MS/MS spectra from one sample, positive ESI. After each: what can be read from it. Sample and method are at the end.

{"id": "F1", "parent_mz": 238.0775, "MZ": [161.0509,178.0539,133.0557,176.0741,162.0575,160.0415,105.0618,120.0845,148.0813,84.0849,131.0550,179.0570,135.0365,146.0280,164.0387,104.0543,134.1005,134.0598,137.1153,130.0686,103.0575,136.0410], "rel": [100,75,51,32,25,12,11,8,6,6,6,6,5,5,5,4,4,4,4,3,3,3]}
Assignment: Candidate ion formulas, none certain: C8H16NO5S+, score 0.12. tR 161 s.

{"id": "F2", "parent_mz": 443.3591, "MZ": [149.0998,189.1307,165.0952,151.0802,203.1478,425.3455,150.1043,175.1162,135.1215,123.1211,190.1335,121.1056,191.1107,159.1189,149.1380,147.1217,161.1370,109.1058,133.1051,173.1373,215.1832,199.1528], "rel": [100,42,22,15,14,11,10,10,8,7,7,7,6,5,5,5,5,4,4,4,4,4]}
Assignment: Candidate ion formulas, none certain: C26H51O3S+, score 0.21. tR 403 s.

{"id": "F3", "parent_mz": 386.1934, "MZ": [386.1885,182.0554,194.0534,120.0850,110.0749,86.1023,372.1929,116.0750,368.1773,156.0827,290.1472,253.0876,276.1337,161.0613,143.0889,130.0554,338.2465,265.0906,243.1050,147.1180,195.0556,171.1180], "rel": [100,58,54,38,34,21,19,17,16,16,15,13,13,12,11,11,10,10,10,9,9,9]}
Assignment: By mass alone: 171.1180 C13H15+, 156.0827 C11H10N+, 147.1180 C11H15+. tR 221 s.

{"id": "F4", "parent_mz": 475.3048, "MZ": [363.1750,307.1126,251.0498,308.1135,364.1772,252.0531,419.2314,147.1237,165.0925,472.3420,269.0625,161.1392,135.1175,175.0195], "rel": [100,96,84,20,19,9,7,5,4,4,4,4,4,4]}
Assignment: Likely formula C28H43O4P ([M+H]+, ion C28H44O4P+). tR 497 s.
Fragment ions: 307.1126 C16H20O4P+; 363.1750 C20H28O4P+
Candidates for C28H43O4P [M+H]+, with the chance of each: bis(2,4-ditert-butylphenyl) hydrogen phosphate, CC(C)(C)c1ccc(OP(=O)(O)Oc2ccc(C(C)(C)C)cc2C(C)(C)C)c(C(C)(C)C)c1 30%; bis(2,6-ditert-butylphenyl) hydrogen phosphate, CC(C)(C)c1cccc(C(C)(C)C)c1OP(=O)(O)Oc1c(C(C)(C)C)cccc1C(C)(C)C 7%; CC(C)(C)CC(C)(C)c1ccc(OP(=O)(O)Oc2ccc(C(C)(C)CC(C)(C)C)cc2)cc1 4%; bis(3,5-ditert-butylphenyl) hydrogen phosphate, CC(C)(C)c1cc(OP(=O)(O)Oc2cc(C(C)(C)C)cc(C(C)(C)C)c2)cc(C(C)(C)C)c1 3%; none of these 56%

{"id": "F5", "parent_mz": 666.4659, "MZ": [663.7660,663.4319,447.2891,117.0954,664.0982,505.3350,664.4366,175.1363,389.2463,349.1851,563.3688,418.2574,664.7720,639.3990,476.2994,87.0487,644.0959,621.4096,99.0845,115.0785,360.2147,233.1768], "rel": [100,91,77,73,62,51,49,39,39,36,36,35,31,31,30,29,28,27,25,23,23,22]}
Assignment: Losses from the precursor: C2H7N to 621.4096. tR 576 s.

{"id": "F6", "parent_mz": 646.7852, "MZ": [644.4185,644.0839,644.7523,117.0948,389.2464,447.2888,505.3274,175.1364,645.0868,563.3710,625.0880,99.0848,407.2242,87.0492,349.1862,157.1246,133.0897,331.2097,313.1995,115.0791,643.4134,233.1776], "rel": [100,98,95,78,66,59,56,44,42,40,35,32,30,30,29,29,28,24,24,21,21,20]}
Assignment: By mass alone: 157.1246 C9H17O2+. tR 567 s.

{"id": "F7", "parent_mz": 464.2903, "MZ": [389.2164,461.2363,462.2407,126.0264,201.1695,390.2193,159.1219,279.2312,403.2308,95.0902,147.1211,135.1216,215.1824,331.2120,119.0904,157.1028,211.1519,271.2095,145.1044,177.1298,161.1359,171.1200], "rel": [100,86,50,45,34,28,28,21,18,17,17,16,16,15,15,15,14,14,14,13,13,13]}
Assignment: By mass alone: 157.1028 C12H13+. tR 278 s.

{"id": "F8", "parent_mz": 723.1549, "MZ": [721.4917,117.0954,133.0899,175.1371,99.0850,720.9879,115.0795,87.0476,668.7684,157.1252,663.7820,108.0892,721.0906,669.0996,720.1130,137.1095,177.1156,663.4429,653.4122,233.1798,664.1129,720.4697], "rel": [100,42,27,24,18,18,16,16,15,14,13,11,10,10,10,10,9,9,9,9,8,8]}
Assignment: By mass alone: 137.1095 C8H13N2+. tR 541 s.

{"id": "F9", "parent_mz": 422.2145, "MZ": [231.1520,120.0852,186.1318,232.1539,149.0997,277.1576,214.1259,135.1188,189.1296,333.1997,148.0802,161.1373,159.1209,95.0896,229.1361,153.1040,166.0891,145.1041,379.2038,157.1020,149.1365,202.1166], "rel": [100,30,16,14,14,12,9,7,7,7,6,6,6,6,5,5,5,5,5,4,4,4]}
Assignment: Candidate ion formulas, none certain: C19H37NO5PS+, score 0.11. By mass alone: 135.1188 C10H15+. tR 341 s.

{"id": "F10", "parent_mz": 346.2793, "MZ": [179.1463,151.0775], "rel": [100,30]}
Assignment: Ion formula probably C22H36NO2+. This scan alone may not settle the call. tR 438 s.

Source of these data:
Source: Mus musculus
Acquired on: impact
This injection: time: day 21 post-infection; extract: 50% methanol; health: healthy; treatment: uninfected control; latitude and longitude as deposited: 32.84 N, 117.26 W; infection phase: post; material: feces; method: LC-MS C18 positive ESI, maXis Impact
Keywords: Chagas, fecal, Trypanosoma cruzi
